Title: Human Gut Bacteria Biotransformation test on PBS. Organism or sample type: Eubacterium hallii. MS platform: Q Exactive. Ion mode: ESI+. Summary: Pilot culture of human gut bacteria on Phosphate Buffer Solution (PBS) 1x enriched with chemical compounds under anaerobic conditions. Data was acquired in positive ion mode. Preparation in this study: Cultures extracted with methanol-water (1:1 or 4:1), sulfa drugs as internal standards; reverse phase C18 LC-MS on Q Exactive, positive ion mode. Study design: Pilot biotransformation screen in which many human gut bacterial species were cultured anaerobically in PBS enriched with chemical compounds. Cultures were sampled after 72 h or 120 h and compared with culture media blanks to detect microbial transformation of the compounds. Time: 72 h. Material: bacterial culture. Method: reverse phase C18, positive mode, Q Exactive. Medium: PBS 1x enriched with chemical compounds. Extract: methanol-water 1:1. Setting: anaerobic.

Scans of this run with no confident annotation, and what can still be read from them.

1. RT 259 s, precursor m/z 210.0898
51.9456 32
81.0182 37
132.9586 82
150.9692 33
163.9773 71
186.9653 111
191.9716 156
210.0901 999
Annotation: Likely inorganic or metal-containing ion. Estimated probability 0.80.

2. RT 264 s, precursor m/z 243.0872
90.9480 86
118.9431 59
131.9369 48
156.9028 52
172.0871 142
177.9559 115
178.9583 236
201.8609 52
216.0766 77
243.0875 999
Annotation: Best ion formula, uncertain: C12H11N4O2+. This scan alone may not settle the call.

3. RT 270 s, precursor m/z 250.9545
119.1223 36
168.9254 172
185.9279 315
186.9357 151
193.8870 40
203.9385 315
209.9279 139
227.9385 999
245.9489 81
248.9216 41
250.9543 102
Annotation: Likely inorganic or metal-containing ion. Estimated probability 0.80.

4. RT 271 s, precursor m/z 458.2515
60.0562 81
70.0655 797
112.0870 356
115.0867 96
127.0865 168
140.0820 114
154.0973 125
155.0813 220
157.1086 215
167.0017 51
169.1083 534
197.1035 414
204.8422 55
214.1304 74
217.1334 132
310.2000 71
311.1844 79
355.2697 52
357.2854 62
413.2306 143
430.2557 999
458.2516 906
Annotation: Best ion formula, uncertain: C22H32N7O4+. Likely class: Carboxylic acids and derivatives. Estimated probability 0.80.
Peak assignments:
- m/z 458.2516 precursor
- m/z 430.2557 C21H32N7O3+
- m/z 413.2306 C21H29N6O3+
- m/z 217.1334 C13H17N2O+
- m/z 214.1304 C8H16N5O2+
- m/z 197.1035 C8H13N4O2+
- m/z 169.1083 C7H13N4O+
- m/z 157.1086 C6H13N4O+
- m/z 155.0813 C7H11N2O2+
- m/z 154.0973 C7H12N3O+
- m/z 140.0820 C6H10N3O+
- m/z 127.0865 C6H11N2O+
- m/z 115.0867 C5H11N2O+
- m/z 112.0870 C5H10N3+
- m/z 70.0655 C4H8N+
Ranked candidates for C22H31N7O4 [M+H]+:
- N=C(N)NCCCC1NC(=O)CNC(=O)C2CCCN2C(=O)C(Cc2ccccc2)NC1=O (in silico) 8%
- N=C(N)NCCCC1NC(=O)C(Cc2ccccc2)NC(=O)C2CCCN2C(=O)CNC1=O (in silico) 4%
- something else 88%

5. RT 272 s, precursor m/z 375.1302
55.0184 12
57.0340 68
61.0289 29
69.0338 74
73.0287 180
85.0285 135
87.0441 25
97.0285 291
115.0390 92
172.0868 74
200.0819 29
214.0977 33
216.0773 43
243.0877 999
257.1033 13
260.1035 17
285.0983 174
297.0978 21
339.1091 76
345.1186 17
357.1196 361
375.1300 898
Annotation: Likely formula C17H18N4O6 ([M+H]+, ion C17H19N4O6+). Estimated probability 0.99.
Peak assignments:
- m/z 375.1300 precursor
- m/z 357.1196 C17H17N4O5+
- m/z 339.1091 C17H15N4O4+
- m/z 285.0983 C14H13N4O3+
- m/z 243.0877 C12H11N4O2+
- m/z 216.0773 C11H10N3O2+
- m/z 172.0868 C10H10N3+
- m/z 115.0390 C5H7O3+
- m/z 97.0285 C5H5O2+
- m/z 85.0285 C4H5O2+
- m/z 73.0287 C3H5O2+
- m/z 69.0338 C4H5O+
- m/z 57.0340 C3H5O+
Ranked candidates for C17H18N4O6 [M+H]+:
- Vitamin B2 aldehyde, Cc1cc2nc3c(=O)[nH]c(=O)nc-3n(CC(O)C(O)C(O)C=O)c2cc1C 30%
- Cc1cc2nc3c(=O)[nH]c(=O)nc-3n(CC3OC(O)C(O)C3O)c2cc1C 14%
- something else 56%

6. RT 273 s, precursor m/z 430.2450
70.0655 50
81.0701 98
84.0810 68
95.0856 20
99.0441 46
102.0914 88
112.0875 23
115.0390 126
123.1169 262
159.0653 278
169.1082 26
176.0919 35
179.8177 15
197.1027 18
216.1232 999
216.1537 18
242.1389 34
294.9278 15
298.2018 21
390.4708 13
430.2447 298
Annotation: [M+H]+ of C21H35NO8, probably COC(=O)CCC(=O)OCCN1C(C)(C)CC(OC(=O)CCC(=O)OC)CC1(C)C. Likely class: Carboxylic acids and derivatives. Estimated probability 0.77.
Peak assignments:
- m/z 430.2447 precursor
- m/z 216.1232 C10H18NO4+
- m/z 159.0653 C7H11O4+ (*CCOC(=O)CCC(=O)OC)
- m/z 123.1169 C9H15+
- m/z 115.0390 C5H7O3+ (*C(=O)CCC(=O)OC)
- m/z 102.0914 C5H12NO+
- m/z 99.0441 C5H7O2+
- m/z 84.0810 C5H10N+ tetrahydropyridinium (piperidine type)
- m/z 81.0701 C6H9+
- m/z 70.0655 C4H8N+
Ranked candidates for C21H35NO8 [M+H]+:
- COC(=O)CCC(=O)OCCN1C(C)(C)CC(OC(=O)CCC(=O)OC)CC1(C)C 77%
- something else 23%

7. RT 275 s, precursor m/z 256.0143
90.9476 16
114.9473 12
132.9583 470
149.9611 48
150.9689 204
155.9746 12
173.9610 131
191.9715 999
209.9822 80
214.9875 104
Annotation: Likely inorganic or metal-containing ion. Estimated probability 0.80.

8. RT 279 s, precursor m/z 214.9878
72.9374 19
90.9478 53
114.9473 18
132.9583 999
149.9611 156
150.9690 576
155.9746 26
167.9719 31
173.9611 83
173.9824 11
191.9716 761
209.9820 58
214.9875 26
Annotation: Likely inorganic or metal-containing ion. Estimated probability 0.80.

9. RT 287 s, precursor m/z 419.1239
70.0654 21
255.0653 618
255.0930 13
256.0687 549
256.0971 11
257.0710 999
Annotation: Losses from the precursor: C6H10O5 to 257.0710. Ranked ion formulas (unconfirmed): C23H19N2O6+ 0.64; C15H23N4O8S+ 0.18. If right, neutral C23H18N2O6, [M+H]+. If C23H19N2O6+: fragments: 257.0710 C17H9N2O+, 255.0653 C15H11O4+.

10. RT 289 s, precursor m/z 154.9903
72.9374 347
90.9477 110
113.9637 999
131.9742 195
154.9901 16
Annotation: Likely inorganic or metal-containing ion. Estimated probability 0.80.

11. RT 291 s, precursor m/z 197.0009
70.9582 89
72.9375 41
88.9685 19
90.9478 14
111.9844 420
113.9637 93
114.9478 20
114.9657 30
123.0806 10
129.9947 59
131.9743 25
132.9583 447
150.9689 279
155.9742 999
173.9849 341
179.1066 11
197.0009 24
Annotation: Likely inorganic or metal-containing ion. Estimated probability 0.80.

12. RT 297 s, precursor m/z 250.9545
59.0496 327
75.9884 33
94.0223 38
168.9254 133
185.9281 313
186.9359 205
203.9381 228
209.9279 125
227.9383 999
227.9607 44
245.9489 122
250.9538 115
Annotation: Likely inorganic or metal-containing ion. Estimated probability 0.80.

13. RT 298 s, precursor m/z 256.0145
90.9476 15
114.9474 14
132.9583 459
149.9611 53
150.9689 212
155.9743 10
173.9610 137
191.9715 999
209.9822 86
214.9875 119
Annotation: Likely inorganic or metal-containing ion. Estimated probability 0.80.

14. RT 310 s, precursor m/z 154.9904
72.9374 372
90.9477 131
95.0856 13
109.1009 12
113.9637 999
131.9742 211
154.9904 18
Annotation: Likely inorganic or metal-containing ion. Estimated probability 0.80.

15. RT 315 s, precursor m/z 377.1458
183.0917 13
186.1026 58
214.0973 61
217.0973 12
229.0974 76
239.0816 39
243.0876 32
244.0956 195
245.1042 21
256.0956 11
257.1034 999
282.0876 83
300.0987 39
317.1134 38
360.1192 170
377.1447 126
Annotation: [M+H]+ of C17H20N4O6, probably Riboflavin, Cc1cc2nc3c(=O)[nH]c(=O)nc-3n(CC(O)C(O)C(O)CO)c2cc1C. Estimated probability 0.81.
Peak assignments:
- m/z 377.1447 precursor
- m/z 360.1192 C17H18N3O6+
- m/z 282.0876 C15H12N3O3+
- m/z 257.1034 C13H13N4O2+ (*Cn1c2nc(=O)[nH]c(=O)c-2nc2cc(C)c(C)cc21)
- m/z 244.0956 C12H12N4O2+•
- m/z 229.0974 C13H13N2O2+
- m/z 214.0973 C12H12N3O+
- m/z 186.1026 C11H12N3+
Ranked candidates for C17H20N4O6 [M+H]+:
- Riboflavin, Cc1cc2nc3c(=O)[nH]c(=O)nc-3n(CC(O)C(O)C(O)CO)c2cc1C 81%
- something else 19%

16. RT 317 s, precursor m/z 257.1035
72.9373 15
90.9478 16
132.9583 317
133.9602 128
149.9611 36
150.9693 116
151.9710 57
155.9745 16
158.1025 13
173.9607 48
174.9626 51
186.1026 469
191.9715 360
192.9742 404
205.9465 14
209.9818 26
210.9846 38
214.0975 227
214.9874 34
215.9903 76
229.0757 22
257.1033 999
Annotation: [M+H]+ of C13H12N4O2, probably Lumiflavin, Cc1cc2nc3c(O)nc(=O)nc-3n(C)c2cc1C.

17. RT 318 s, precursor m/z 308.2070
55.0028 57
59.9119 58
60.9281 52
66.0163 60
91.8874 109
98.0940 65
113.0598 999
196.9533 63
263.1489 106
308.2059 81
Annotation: Ion formula C14H30NO6+; adduct and structure open. This scan alone may not settle the call. Estimated probability 0.96.
Peak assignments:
- m/z 308.2059 precursor
- m/z 263.1489 C12H23O6+
- m/z 113.0598 C6H9O2+

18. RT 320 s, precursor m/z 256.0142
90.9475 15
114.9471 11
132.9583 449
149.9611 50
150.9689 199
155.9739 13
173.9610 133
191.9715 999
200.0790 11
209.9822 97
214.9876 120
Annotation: Likely inorganic or metal-containing ion. Estimated probability 0.80.

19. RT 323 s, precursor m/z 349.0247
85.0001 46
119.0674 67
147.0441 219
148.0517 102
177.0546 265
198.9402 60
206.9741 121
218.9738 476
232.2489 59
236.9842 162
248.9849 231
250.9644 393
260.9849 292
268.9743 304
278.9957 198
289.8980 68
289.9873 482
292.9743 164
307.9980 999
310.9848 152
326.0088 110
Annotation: Likely metal adduct ion. Estimated probability 0.55.

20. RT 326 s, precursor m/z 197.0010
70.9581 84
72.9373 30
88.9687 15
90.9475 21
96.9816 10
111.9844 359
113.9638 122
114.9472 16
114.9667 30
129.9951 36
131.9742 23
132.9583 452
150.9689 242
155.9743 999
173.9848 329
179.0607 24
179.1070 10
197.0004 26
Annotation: Likely inorganic or metal-containing ion. Estimated probability 0.80.

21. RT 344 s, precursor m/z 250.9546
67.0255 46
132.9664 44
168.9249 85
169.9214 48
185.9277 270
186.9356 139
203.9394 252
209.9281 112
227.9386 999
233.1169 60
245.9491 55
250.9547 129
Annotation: Likely inorganic or metal-containing ion. Estimated probability 0.80.

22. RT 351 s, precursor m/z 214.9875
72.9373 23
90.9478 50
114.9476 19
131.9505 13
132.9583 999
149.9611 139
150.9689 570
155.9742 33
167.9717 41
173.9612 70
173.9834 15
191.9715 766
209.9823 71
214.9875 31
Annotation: Likely inorganic or metal-containing ion. Estimated probability 0.80.
